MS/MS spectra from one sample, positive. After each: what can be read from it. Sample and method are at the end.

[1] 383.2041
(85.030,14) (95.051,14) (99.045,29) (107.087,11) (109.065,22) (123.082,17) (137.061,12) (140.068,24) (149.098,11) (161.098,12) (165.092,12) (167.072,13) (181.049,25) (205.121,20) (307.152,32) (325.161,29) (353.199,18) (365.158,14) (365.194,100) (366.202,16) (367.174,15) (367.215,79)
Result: Mass differences fit H2O to 365.194. Small ions: 109.065 C7H9O+, 99.045 C5H7O2+. It comes off at 125 s.

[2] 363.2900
(81.070,20)(C6H9+) (93.070,28)(C7H9+) (95.086,35)(C7H11+) (99.044,49)(C5H7O2+) (107.086,30)(C8H11+) (109.065,21)(C7H9O+) (109.101,33)(C8H13+) (119.086,20)(C9H11+) (121.101,24) (123.080,17) (125.096,22) (127.113,17) (133.101,25) (135.117,24)(C10H15+) (141.091,22)(C8H13O2+) (147.117,20)(C11H15+) (149.132,22)(C11H17+) (151.112,20)(C10H15O+) (153.091,19) (159.119,19) (161.133,16)(C12H17+) (167.070,100)(C9H11O3+)
Result: Best ion formula, uncertain: C23H39O3+. It comes off at 250 s.

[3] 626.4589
(81.070,23)(C6H9+) (85.076,28) (89.060,17) (93.070,22)(C7H9+) (95.050,14)(C6H7O+) (95.086,25)(C7H11+) (99.044,16)(C5H7O2+) (107.086,19)(C8H11+) (109.065,15)(C7H9O+) (109.101,21)(C8H13+) (111.081,16)(C7H11O+) (119.086,14)(C9H11+) (121.101,18) (125.096,19) (133.101,14) (149.096,22) (167.106,20)(C10H15O2+) (183.101,22)(C10H15O3+) (195.101,15)(C11H15O3+) (283.263,100)(C18H35O2+) (284.266,23) (293.174,28)(C17H25O4+)
Result: Best ion formula, uncertain: C35H64NO8+. It comes off at 349 s.

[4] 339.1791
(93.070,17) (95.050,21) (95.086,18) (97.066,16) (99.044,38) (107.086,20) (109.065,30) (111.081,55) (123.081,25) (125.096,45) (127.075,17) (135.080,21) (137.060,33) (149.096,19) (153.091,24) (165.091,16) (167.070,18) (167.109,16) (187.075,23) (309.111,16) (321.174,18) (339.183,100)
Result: Candidate ion formulas, none certain: C18H27O6+ 0.63. Top candidate: [M+H]+ of C18H26O6. Under C18H27O6+: fragment formulas: 167.070 C9H11O3+, 165.091 C10H13O2+, 137.060 C8H9O2+, 127.075 C7H11O2+, 111.081 C7H11O+, 109.065 C7H9O+, 107.086 C8H11+, 99.044 C5H7O2+, 95.086 C7H11+, 95.050 C6H7O+, 93.070 C7H9+. It comes off at 183 s.

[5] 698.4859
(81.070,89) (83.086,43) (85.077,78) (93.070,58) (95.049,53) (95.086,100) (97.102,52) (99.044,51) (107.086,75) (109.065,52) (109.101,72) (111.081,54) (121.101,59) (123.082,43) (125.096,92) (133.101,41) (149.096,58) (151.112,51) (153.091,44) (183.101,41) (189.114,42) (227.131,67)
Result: Small ions: 151.112 C10H15O+, 111.081 C7H11O+, 109.101 C8H13+, 109.065 C7H9O+, 107.086 C8H11+, 99.044 C5H7O2+, 97.102 C7H13+, 95.086 C7H11+, 95.049 C6H7O+, 93.070 C7H9+, 85.077 C4H9N2+, 83.086 C6H11+, 81.070 C6H9+. It comes off at 348 s.

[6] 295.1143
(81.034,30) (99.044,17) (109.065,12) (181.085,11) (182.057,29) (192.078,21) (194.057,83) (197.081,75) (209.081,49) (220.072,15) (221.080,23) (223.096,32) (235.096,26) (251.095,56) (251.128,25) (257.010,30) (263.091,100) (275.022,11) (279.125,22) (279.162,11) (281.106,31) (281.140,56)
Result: Small ions: 109.065 C7H9O+, 99.044 C5H7O2+, 81.034 C5H5O+. It comes off at 104 s.

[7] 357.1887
(85.029,10)(C4H5O2+) (95.050,6)(C6H7O+) (99.045,9)(C5H7O2+) (107.086,8)(C8H11+) (109.065,7)(C7H9O+) (111.081,5)(C7H11O+) (123.044,15)(C7H7O2+) (123.081,5) (135.117,9)(C10H15+) (137.061,5) (151.077,5) (153.091,5) (161.096,5)(C11H13O+) (165.057,4) (179.106,18)(C11H15O2+) (181.052,5) (197.117,54)(C11H17O3+) (255.032,7) (283.151,8)(C13H24NaO5+) (315.087,7) (339.184,6) (357.188,100)(C16H30NaO7+ precursor)
Result: Best ion formula, uncertain: C16H30NaO7+. Another ion of the same compound would help confirm this. It comes off at 123 s.

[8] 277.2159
(81.070,25)(C6H9+) (93.070,30)(C7H9+) (95.086,42)(C7H11+) (99.044,35)(C5H7O2+) (107.086,43)(C8H11+) (109.065,28)(C7H9O+) (109.101,25)(C8H13+) (119.086,24)(C9H11+) (121.101,36) (125.096,24) (133.101,61) (135.080,30) (149.132,54)(C11H17+) (159.117,36)(C12H15+) (173.132,58)(C13H17+) (201.164,42)(C15H21+) (211.075,39) (223.075,40) (225.091,24) (237.091,80) (251.106,25) (261.127,100)
Result: The ion is C18H29O2+. It comes off at 173 s.

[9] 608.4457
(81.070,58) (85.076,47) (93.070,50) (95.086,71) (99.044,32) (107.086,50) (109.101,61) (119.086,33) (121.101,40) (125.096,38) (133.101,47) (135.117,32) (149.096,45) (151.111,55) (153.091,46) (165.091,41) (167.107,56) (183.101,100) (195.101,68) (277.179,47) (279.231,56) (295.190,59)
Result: Small ions: 135.117 C10H15+, 119.086 C9H11+, 109.101 C8H13+, 107.086 C8H11+, 99.044 C5H7O2+, 95.086 C7H11+, 93.070 C7H9+, 85.076 C4H9N2+, 81.070 C6H9+. Candidate ion formulas, none certain: C30H62N3O9+ 0.13. It comes off at 348 s.

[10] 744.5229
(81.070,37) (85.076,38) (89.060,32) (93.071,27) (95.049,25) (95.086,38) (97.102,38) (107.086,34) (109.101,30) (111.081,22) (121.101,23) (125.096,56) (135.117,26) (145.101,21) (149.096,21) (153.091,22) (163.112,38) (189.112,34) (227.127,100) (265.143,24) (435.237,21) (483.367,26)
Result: Small ions: 145.101 C11H13+, 135.117 C10H15+, 111.081 C7H11O+, 109.101 C8H13+, 107.086 C8H11+, 97.102 C7H13+, 95.086 C7H11+, 95.049 C6H7O+, 89.060 C4H9O2+, 85.076 C4H9N2+, 81.070 C6H9+. It comes off at 353 s.

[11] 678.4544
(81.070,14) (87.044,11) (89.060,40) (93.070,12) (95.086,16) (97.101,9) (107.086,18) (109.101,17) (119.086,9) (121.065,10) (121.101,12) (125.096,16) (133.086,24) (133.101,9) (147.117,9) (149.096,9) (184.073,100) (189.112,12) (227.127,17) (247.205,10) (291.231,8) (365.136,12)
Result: Small ions: 147.117 C11H15+, 121.065 C8H9O+, 119.086 C9H11+, 109.101 C8H13+, 107.086 C8H11+, 97.101 C7H13+, 95.086 C7H11+, 93.070 C7H9+, 89.060 C4H9O2+, 87.044 C4H7O2+, 81.070 C6H9+. Candidate ion formulas, none certain: C38H64NO9+ 0.24. It comes off at 325 s.

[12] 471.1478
(109.109,1) (123.044,15)(C7H7O2+) (139.039,26)(C7H7O3+) (140.044,2) (140.068,16) (147.046,1) (165.056,5) (173.120,1) (225.113,3)(C12H17O4+) (236.045,1) (269.138,2)(C14H21O5+) (270.994,1)(C6H7O12+) (291.086,14) (292.094,6) (317.086,2)(C13H17O9+) (471.147,100)(C19H28NaO12+ precursor)
Result: Best ion formula, uncertain: C19H28NaO12+. It comes off at 86 s.

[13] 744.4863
(79.055,13)(C6H7+) (81.070,24)(C6H9+) (83.086,25)(C6H11+) (89.060,43)(C4H9O2+) (93.070,16)(C7H9+) (95.086,25)(C7H11+) (97.102,39)(C7H13+) (107.086,26)(C8H11+) (109.101,27)(C8H13+) (119.086,13)(C9H11+) (121.101,14) (123.081,12) (125.096,63) (133.086,29) (153.091,13) (189.112,53)(C9H17O4+) (227.127,100)(C12H19O4+) (245.137,13)(C12H21O5+) (277.216,12)(C18H29O2+) (397.221,17)(C21H33O7+) (415.232,18)(C21H35O8+) (469.351,12)(C27H49O6+)
Result: Best ion formula, uncertain: C39H70NO12+. It comes off at 324 s.

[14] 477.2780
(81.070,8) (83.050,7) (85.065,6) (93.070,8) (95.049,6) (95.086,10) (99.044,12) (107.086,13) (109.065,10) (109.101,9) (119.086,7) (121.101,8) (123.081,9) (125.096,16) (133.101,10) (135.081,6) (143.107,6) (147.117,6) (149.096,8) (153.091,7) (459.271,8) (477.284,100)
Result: Candidate ion formulas, none certain: C34H37O2+ 0.66; C22H41N2O9+ 0.21; C26H41N2O4S+ 0.13. Under C34H37O2+: assigned ions: 147.117 C11H15+, 143.107 C8H15O2+, 119.086 C9H11+, 109.101 C8H13+, 109.065 C7H9O+, 107.086 C8H11+, 99.044 C5H7O2+, 95.086 C7H11+, 95.049 C6H7O+, 93.070 C7H9+, 85.065 C5H9O+, 83.050 C5H7O+, 81.070 C6H9+. It comes off at 245 s.

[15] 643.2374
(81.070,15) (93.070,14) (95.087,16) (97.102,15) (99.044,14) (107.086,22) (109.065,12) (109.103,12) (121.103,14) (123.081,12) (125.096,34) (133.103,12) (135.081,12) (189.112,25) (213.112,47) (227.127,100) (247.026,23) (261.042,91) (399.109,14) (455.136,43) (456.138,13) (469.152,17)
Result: Small ions: 109.065 C7H9O+, 107.086 C8H11+, 99.044 C5H7O2+, 97.102 C7H13+, 93.070 C7H9+, 81.070 C6H9+. It comes off at 287 s.

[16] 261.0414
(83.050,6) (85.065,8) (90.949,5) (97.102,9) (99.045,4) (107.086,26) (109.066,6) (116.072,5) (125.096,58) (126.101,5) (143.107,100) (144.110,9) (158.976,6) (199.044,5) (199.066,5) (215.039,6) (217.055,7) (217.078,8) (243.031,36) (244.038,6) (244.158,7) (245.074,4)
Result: Mass differences fit H2O to 243.031. Small ions: 107.086 C8H11+, 85.065 C5H9O+. It comes off at 53 s.

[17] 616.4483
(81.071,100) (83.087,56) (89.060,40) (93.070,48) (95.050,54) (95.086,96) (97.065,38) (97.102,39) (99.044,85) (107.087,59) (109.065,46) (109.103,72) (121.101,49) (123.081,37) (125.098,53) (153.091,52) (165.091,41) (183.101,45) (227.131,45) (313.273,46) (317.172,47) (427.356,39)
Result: Small ions: 109.065 C7H9O+, 99.044 C5H7O2+, 97.102 C7H13+, 97.065 C6H9O+, 95.086 C7H11+, 95.050 C6H7O+, 93.070 C7H9+, 89.060 C4H9O2+. It comes off at 354 s.

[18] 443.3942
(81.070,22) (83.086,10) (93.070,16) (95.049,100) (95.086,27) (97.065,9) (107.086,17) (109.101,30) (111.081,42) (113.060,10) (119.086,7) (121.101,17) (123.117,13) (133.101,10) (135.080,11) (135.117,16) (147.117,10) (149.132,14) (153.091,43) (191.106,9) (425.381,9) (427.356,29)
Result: Small ions: 149.132 C11H17+, 147.117 C11H15+, 135.117 C10H15+, 123.117 C9H15+, 119.086 C9H11+, 113.060 C6H9O2+, 111.081 C7H11O+, 109.101 C8H13+, 107.086 C8H11+, 97.065 C6H9O+, 95.086 C7H11+, 95.049 C6H7O+, 93.070 C7H9+, 83.086 C6H11+, 81.070 C6H9+. Candidate ion formulas, none certain: C24H51N4O3+ 0.24. It comes off at 352 s.

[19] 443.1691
(99.044,4)(C5H7O2+) (123.044,5)(C7H7O2+) (123.117,3) (125.096,3) (149.060,11)(C9H9O2+) (163.039,6)(C9H7O3+) (181.049,8)(C9H9O4+) (216.123,6) (230.138,7) (233.078,100)(C11H14NaO4+) (234.081,15)
Result: Best ion formula, uncertain: C22H28NaO8+. Another ion of the same compound would help confirm this. It comes off at 178 s.

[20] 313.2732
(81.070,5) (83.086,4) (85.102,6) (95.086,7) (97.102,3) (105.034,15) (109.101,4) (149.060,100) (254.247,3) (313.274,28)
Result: The ion is C19H37O3+. It comes off at 351 s.

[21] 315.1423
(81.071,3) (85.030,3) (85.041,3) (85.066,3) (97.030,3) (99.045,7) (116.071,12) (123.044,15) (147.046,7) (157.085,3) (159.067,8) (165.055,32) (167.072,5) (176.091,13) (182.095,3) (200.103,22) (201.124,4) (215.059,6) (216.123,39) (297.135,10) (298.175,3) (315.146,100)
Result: Small ions: 123.044 C7H7O2+, 116.071 C5H10NO2+. It comes off at 51 s.

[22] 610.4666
(81.070,67)(C6H9+) (85.076,60) (93.070,38)(C7H9+) (95.086,72)(C7H11+) (97.065,40)(C6H9O+) (107.086,50)(C8H11+) (109.101,59)(C8H13+) (111.081,43)(C7H11O+) (121.101,40) (125.096,46) (133.101,44) (145.101,34)(C11H13+) (149.098,44) (151.112,68)(C10H15O+) (153.091,49) (165.091,40)(C10H13O2+) (167.106,69)(C10H15O2+) (183.102,83)(C10H15O3+) (195.101,100)(C11H15O3+) (277.180,54)(C17H25O3+) (295.195,59) (425.340,32)
Result: Best ion formula, uncertain: C35H64NO7+. It comes off at 354 s.

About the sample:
Listed for the study as a whole: Homo sapiens, environmental samples
Acquired on: Orbitrap (Q-Exactive)
Preparation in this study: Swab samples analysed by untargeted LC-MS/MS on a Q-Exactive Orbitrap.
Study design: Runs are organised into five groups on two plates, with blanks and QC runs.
Run details: material: swab
MassIVE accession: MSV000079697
